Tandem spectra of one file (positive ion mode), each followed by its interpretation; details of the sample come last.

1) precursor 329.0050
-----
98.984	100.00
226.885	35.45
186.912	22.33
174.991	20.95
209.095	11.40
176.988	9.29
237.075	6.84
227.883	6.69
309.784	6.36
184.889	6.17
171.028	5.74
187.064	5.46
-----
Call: Reads as inorganic or metal-containing ion. Retention time: 1.7 min.

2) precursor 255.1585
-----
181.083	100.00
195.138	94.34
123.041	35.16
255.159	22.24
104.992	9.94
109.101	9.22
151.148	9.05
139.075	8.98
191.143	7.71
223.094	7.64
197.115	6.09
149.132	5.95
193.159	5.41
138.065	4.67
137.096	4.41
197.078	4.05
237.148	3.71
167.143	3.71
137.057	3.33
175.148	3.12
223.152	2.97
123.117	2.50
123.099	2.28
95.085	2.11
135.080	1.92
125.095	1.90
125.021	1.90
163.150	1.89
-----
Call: Ion C14H23O4+, likely [M+H]+ of C14H22O4; structure open. Retention time: 3.3 min.

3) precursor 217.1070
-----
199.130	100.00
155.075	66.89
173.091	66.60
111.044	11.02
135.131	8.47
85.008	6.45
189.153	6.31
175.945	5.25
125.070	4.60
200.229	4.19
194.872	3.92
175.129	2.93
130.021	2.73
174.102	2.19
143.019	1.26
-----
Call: Low-mass fragments fit 111.044 C6H7O2+. Retention time: 1.4 min.

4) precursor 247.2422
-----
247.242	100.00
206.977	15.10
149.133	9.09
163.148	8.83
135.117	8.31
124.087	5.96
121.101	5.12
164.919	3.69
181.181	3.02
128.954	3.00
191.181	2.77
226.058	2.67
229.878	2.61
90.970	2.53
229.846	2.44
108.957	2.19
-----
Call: Ion formula probably C18H31+. Another ion of the same compound would help confirm this. Retention time: 0.7 min.

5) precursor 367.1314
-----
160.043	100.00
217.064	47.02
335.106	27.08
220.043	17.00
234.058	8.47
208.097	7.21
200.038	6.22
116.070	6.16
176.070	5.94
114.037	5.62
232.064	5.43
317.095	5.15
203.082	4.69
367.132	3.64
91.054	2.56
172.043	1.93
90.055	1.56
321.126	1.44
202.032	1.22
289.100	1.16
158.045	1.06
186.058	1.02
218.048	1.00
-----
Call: Likely COC(=O)C(NC(=O)Cc1ccccc1)C1NC(C(=O)O)C(C)(C)S1 (C17H22N2O5S, [M+H]+). Class: Carboxylic acids and derivatives. Retention time: 2.9 min.
Annotated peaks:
114.037 C5H8NS+
116.070 C5H10NO2+
160.043 C6H10NO2S+
176.070 C10H10NO2+
200.038 C8H10NO3S+
203.082 C11H11N2O2+
208.097 C11H14NO3+
220.043 C11H10NO2S+
232.064 C9H14NO4S+
234.058 C12H12NO2S+
317.095 C16H17N2O3S+ (loss of CH6O2)
335.106 C16H19N2O4S+ (loss of CH4O)
367.132 C17H23N2O5S+ precursor
Candidates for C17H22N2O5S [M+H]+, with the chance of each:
COC(=O)C(NC(=O)Cc1ccccc1)C1NC(C(=O)O)C(C)(C)S1 0.72
none of these 0.28

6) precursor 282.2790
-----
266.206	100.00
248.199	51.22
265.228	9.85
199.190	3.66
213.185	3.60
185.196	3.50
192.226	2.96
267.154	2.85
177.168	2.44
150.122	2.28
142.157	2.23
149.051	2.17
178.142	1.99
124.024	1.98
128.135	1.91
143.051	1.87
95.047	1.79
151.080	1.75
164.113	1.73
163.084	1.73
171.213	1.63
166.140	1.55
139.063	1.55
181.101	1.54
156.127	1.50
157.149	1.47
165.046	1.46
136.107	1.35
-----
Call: Ion formula probably C18H36NO+. Much of the strong signal is not assigned to this ion. Retention time: 1.1 min.

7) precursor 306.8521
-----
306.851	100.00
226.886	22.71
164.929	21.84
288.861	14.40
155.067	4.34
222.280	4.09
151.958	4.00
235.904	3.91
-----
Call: Reads as inorganic or metal-containing ion. A better scan would help confirm this. Retention time: 1.6 min.

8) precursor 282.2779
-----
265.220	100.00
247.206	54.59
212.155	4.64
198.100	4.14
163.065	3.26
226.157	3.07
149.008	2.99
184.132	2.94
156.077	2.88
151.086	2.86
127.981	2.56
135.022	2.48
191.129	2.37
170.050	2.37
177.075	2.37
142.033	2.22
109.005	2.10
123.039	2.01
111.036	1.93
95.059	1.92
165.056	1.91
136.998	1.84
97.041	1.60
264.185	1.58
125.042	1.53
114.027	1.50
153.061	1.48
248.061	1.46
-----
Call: Ion formula C18H36NO+; adduct and structure open. A better scan would help confirm this. Much of the strong signal is not assigned to this ion. Retention time: 0.0 min.

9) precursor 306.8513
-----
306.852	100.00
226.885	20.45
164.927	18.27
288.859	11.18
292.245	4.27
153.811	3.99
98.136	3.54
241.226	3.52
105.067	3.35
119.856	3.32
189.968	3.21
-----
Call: Reads as inorganic or metal-containing ion. A better scan would help confirm this. Retention time: 0.5 min.

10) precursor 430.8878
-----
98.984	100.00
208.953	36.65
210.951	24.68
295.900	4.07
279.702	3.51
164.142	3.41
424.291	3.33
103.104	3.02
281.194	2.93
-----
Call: Reads as inorganic or metal-containing ion. Retention time: 0.3 min.

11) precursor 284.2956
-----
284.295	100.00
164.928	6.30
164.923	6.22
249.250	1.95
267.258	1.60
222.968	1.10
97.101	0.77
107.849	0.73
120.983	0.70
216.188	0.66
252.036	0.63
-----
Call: Ion formula probably C18H38NO+. Retention time: 2.2 min.

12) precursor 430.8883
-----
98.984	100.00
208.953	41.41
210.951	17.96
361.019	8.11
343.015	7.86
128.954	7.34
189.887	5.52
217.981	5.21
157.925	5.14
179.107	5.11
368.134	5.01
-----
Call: Reads as inorganic or metal-containing ion. Retention time: 2.4 min.

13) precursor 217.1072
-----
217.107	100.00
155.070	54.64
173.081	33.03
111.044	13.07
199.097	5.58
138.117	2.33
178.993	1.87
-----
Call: Ranked ion formulas (unconfirmed): C10H17O5+, score 0.87. Top candidate: [M+H]+ of C10H16O5. Assuming C10H17O5+: fragment formulas: 199.097 C10H15O4+, 173.081 C8H13O4+, 155.070 C8H11O3+, 111.044 C6H7O2+. Neutral losses: H2O to 199.097. Retention time: 2.4 min.

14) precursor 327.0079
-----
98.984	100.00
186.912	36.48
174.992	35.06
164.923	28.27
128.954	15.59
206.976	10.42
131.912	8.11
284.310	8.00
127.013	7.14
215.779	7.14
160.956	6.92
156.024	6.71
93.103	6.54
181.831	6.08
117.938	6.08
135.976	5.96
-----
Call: Ion formula probably C9H19Cl3O4P+. Retention time: 1.7 min.

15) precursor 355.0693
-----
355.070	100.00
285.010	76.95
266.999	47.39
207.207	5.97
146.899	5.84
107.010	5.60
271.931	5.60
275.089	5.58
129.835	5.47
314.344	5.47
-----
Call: Reads as siloxane background ion. A better scan would help confirm this. Retention time: 0.2 min.

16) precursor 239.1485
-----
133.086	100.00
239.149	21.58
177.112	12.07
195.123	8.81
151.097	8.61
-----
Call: Tentatively pentaethylene glycol, OCCOCCOCCOCCOCCO (C10H22O6, [M+H]+). Retention time: 3.0 min.
Annotated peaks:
133.086 C6H13O3+
151.097 C6H15O4+ (loss of C4H8O2)
177.112 C8H17O4+ (loss of C2H6O2)
195.123 C8H19O5+ (loss of C2H4O)
239.149 C10H23O6+ precursor
Candidates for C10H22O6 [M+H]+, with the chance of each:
pentaethylene glycol, OCCOCCOCCOCCOCCO 0.68
none of these 0.32

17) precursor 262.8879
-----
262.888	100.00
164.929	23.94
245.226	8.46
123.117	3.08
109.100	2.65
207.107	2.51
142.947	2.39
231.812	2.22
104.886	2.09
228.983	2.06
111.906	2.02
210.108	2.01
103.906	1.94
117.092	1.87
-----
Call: Reads as inorganic or metal-containing ion. Retention time: 0.5 min.

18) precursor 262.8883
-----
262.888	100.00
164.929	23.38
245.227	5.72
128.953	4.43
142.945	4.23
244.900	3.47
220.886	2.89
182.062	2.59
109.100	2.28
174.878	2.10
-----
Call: Reads as inorganic or metal-containing ion. Retention time: 1.5 min.

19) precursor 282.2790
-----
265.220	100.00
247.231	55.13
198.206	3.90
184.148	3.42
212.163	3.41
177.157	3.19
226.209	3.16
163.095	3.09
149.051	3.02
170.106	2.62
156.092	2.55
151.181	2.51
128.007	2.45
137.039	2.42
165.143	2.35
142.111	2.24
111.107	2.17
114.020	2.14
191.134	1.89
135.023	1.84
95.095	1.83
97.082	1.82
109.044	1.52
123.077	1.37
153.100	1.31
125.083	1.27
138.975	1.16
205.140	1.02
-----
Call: Ion formula probably C18H36NO+. Much of the strong signal is not assigned to this ion. Retention time: 2.0 min.

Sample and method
Species: Homo sapiens
Mass spectrometer: LTQ Orbitrap Velos
Preparation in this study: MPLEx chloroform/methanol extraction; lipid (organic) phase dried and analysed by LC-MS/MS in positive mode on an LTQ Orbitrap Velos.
Time: 3 hours
Treatment: MERS-CoV delta16 mutant infection
Material: Calu-3 2B4 cells
Method: lipidomics, positive mode
Project: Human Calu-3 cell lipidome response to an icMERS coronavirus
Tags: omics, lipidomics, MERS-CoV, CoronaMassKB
